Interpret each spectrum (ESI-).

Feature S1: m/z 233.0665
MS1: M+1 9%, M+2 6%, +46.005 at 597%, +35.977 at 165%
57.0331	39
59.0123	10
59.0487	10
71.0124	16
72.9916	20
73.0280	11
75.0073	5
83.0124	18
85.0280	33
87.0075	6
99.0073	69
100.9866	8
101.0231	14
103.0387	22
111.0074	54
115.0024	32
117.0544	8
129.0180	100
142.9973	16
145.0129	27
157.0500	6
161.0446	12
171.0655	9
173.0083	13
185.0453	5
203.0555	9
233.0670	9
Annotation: Ion C9H13O7-, likely [M-H]- of C9H14O7; structure open. Retention time: 63 s. Energy setting: 21.5.

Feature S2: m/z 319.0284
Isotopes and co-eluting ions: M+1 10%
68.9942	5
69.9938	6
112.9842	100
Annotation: Tentative composition C9H12NaO11-. This ion alone may not settle the call. Retention time: 63 s. Energy setting: 21.5.

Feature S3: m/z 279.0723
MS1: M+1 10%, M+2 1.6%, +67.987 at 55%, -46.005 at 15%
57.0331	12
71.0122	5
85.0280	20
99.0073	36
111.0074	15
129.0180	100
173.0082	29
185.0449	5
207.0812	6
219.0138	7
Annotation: Composition C10H15O9-; not identified further. Retention time: 64 s. Energy setting: 21.5.

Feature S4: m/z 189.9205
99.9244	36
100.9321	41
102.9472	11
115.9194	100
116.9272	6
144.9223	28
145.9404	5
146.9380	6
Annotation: Likely inorganic or metal-containing ion. Retention time: 64 s. Energy setting: 21.5.

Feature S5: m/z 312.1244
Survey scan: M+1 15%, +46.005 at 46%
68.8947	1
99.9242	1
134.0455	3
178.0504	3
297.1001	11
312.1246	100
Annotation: Tentatively feruloyltyramine, COc1cc(C=CC(=O)NCCc2ccc(O)cc2)ccc1O (C18H19NO4, [M-H]-). Retention time: 65 s. Energy setting: 21.5.
Chance of each structure for C18H19NO4 [M-H]-: feruloyltyramine, COc1cc(C=CC(=O)NCCc2ccc(O)cc2)ccc1O, p=55%; N-Caffeoyl O-methyltyramine, COc1ccc(CCNC(=O)C=Cc2ccc(O)c(O)c2)cc1, p=10%; COc1ccc(C=CC(=O)NCCc2ccc(O)cc2)cc1O, p=9%; COc1ccc(C=CC(=O)NCCc2ccc(O)c(O)c2)cc1, p=6%; not listed, p=20%
Fragment ions: 312.1246 precursor; 297.1001 C17H15NO4-•; 178.0504 C9H8NO3-; 134.0455 C4H8NO4-

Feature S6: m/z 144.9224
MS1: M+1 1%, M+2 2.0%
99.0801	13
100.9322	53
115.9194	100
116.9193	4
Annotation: Likely inorganic or metal-containing ion. Retention time: 66 s. Energy setting: 21.5.

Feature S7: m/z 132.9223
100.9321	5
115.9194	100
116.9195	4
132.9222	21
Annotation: Likely inorganic or metal-containing ion. This scan alone may not settle the call. Retention time: 66 s. Energy setting: 21.5.

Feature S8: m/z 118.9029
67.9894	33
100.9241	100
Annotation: Likely inorganic or metal-containing ion. This scan alone may not settle the call. Retention time: 66 s. Energy setting: 21.5.

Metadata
Sample origin: Solanum lycopersicum
Mass spectrometer: Thermo Q Exactive Plus Orbitrap
Sample: treatment: hypoxia (48 h waterlogging); material: roots; method: C30 reversed phase, negative mode; extract: isopropanol/chloroform/methanol lipid extraction; strain: Moneymaker; chromatography: Reversed phase; Thermo Accucore C30 (150 x 2.1mm,2.6um)
Title: Hypoxia-driven dynamics of tomato root lipidome
